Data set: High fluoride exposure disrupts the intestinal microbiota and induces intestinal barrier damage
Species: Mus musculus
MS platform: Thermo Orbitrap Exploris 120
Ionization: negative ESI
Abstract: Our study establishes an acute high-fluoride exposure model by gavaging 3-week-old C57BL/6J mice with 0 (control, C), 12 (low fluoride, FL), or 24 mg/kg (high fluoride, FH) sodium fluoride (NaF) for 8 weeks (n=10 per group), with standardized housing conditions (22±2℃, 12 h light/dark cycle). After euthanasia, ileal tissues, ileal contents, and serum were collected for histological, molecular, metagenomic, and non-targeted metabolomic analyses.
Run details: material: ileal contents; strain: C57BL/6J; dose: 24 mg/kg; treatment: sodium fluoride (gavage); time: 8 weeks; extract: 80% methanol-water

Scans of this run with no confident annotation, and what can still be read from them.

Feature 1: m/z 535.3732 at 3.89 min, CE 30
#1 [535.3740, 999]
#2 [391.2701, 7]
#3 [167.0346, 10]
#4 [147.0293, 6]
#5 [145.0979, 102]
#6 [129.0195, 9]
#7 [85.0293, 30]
Likely formula C30H52N2O6 ([M-H]-, ion C30H51N2O6-). A better scan would help confirm this.
Candidates for C30H52N2O6 [M-H]-, with the chance of each: 9% CC(CCC(=O)NCCCCC(N)C(=O)O)C1CCC2C3C(O)CC4CC(O)CCC4(C)C3CC(O)C12C (in silico); 8% Lys-CA, CC(CCC(=O)NC(CCCCN)C(=O)O)C1CCC2C3C(O)CC4CC(O)CCC4(C)C3CC(O)C12C; 83% none of these
Assigned peaks: m/z 85.0293 C4H5O2-; m/z 129.0195 C5H5O4-; m/z 145.0979 C6H13N2O2-; m/z 147.0293 C5H7O5-; m/z 167.0346 C8H7O4-; m/z 535.3740 C30H51N2O6- precursor

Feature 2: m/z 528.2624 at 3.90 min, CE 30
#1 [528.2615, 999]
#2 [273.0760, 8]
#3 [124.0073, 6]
Best ion formula, uncertain: C26H42NO8S-. A better scan would help confirm this.
Candidates for C26H43NO8S [M-H]-, with the chance of each: 19% CC(C=CC(=O)NCCS(=O)(=O)O)C1CCC2C3C(O)C(O)C4CC(O)CCC4(C)C3CC(O)C12C; 3% CC(CCC(=O)NCCS(=O)(=O)O)C1CCC2C3C(O)C(O)C4CC(=O)CCC4(C)C3CC(O)C12C; 78% none of these
Assigned peaks: m/z 124.0073 C2H6NO3S-; m/z 273.0760 C15H13O5-; m/z 528.2615 C26H42NO8S- precursor

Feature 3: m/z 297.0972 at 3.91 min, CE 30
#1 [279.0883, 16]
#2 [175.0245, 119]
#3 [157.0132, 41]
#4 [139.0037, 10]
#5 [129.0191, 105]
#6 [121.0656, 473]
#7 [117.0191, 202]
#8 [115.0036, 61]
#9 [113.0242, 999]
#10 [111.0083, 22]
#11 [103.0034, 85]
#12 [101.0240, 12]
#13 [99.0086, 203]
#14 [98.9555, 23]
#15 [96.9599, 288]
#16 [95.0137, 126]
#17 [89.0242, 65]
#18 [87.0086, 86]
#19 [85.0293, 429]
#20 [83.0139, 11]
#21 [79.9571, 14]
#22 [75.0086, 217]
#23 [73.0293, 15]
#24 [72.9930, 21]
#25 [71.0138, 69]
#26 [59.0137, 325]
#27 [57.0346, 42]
[M-H]- of C14H18O7; a weak lead is Cc1ccc(OC2OC(C(=O)O)C(O)C(O)C2O)cc1C or something close to it. The spectrum may be mixed.
Assigned peaks: m/z 57.0346 C3H5O-; m/z 59.0137 C2H3O2-; m/z 71.0138 C3H3O2-; m/z 75.0086 C2H3O3-; m/z 85.0293 C4H5O2-; m/z 87.0086 C3H3O3-; m/z 89.0242 C3H5O3-; m/z 95.0137 C5H3O2-; m/z 99.0086 C4H3O3-; m/z 103.0034 C3H3O4-; m/z 113.0242 C5H5O3-; m/z 115.0036 C4H3O4-; m/z 117.0191 C4H5O4-; m/z 121.0656 C8H9O-; m/z 129.0191 C5H5O4-; m/z 157.0132 C6H5O5-; m/z 175.0245 C6H7O6-

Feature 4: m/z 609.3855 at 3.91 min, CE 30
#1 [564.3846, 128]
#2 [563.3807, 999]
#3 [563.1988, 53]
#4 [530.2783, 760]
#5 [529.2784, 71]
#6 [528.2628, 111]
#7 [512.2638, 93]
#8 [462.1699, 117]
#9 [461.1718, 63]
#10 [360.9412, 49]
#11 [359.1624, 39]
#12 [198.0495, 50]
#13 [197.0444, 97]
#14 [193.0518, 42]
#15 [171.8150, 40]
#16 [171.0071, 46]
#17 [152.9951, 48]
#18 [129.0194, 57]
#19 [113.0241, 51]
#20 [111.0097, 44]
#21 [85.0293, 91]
Best ion formula, uncertain: C31H53N4O8-. A better scan would help confirm this.

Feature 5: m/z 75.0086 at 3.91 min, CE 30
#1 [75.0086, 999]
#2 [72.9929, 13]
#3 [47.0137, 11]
Ion formula C2H3O3-; adduct and structure open. A better scan would help confirm this.

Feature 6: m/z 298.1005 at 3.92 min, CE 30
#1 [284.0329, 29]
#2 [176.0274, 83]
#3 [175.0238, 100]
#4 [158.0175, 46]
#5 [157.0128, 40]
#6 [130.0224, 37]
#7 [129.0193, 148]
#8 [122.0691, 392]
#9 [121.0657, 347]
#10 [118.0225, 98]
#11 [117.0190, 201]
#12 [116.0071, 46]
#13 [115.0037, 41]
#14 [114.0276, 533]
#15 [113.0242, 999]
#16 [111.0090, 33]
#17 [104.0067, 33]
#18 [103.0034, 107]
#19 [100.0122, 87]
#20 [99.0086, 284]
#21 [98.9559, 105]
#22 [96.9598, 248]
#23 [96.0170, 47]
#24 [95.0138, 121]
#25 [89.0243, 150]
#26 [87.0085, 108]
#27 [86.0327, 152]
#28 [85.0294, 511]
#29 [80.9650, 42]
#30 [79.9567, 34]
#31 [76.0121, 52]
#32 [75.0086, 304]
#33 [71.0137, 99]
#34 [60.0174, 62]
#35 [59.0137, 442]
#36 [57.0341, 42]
[M-H]- of C14H18O7; a weak lead is Cc1ccc(OC2OC(C(=O)O)C(O)C(O)C2O)cc1C or something close to it. What was isolated is the M+1 isotope of that ion.

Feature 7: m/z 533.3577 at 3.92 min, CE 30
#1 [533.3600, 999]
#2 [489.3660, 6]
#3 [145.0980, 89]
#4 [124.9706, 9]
Likely formula C30H50N2O6 ([M-H]-, ion C30H49N2O6-). A better scan would help confirm this. The spectrum may be mixed.
Candidates for C30H50N2O6 [M-H]-, with the chance of each: 8% CC(CCC(=O)NC(CCCCN)C(=O)O)C1CCC2C3C(O)CC4CC(O)CCC4(C)C3CC(=O)C12C (in silico); 5% CC(CCC(=O)NC(CCCCN)C(=O)O)C1CCC2C3C(=O)C(O)C4CC(O)CCC4(C)C3CCC12C (in silico); 87% none of these
Assigned peaks: m/z 145.0980 C6H13N2O2-; m/z 533.3600 C30H49N2O6- precursor

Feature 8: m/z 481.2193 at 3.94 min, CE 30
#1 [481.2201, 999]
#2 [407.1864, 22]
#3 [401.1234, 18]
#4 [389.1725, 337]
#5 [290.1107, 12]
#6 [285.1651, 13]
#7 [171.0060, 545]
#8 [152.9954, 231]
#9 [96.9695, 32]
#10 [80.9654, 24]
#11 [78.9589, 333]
Likely formula C21H39O10P ([M-H]-, ion C21H38O10P-).
Assigned peaks: m/z 78.9589 O3P-; m/z 96.9695 H2O4P-; m/z 152.9954 C3H6O5P-; m/z 171.0060 C3H8O6P-; m/z 389.1725 C18H30O7P-; m/z 481.2201 C21H38O10P- precursor

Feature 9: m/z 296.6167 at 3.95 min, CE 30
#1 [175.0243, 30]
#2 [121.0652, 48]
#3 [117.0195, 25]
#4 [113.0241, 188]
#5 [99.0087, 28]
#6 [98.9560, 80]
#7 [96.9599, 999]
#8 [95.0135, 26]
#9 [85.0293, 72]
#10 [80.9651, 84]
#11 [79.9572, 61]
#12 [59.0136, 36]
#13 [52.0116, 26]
Reads as multiply charged ion. This ion alone may not settle the call.

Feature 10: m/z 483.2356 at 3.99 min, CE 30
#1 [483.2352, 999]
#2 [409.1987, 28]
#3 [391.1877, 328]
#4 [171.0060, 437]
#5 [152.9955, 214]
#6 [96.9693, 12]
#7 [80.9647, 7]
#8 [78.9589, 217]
Likely formula C21H41O10P ([M-H]-, ion C21H40O10P-).
Assigned peaks: m/z 78.9589 O3P-; m/z 152.9955 C3H6O5P-; m/z 171.0060 C3H8O6P-; m/z 391.1877 C18H32O7P-; m/z 409.1987 C18H34O8P-; m/z 483.2352 C21H40O10P- precursor

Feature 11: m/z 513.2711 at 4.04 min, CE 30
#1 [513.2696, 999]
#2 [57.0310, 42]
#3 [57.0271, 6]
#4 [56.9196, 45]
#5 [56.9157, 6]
Best ion formula, uncertain: C26H41O10-. This ion alone may not settle the call.

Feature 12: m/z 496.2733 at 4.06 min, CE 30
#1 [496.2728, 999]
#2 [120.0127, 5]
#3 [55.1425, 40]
Best ion formula, uncertain: C26H42NO6S-. This ion alone may not settle the call.

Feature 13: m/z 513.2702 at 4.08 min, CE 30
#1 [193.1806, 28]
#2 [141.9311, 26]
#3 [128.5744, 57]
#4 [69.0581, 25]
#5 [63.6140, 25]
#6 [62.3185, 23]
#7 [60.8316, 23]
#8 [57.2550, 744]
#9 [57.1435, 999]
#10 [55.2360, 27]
Ion formula C26H41O10-; adduct and structure open. This ion alone may not settle the call. Some main peaks are unassigned, so the spectrum may be mixed.

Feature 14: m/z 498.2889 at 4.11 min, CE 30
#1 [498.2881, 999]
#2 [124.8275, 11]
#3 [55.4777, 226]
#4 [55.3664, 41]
Best ion formula, uncertain: C26H44NO6S-. A better scan would help confirm this.

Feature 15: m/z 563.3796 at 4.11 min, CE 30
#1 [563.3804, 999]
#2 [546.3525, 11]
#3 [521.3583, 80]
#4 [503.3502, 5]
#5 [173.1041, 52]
[M-H]- of C30H52N4O6; probably Arg-CA, CC(CCC(=O)NC(CCCNC(=N)N)C(=O)O)C1CCC2C3C(O)CC4CC(O)CCC4(C)C3CC(O)C12C or a near isomer.
Assigned peaks: m/z 173.1041 C6H13N4O2-; m/z 521.3583 C29H49N2O6-; m/z 546.3525 C30H48N3O6-; m/z 563.3804 C30H51N4O6- precursor
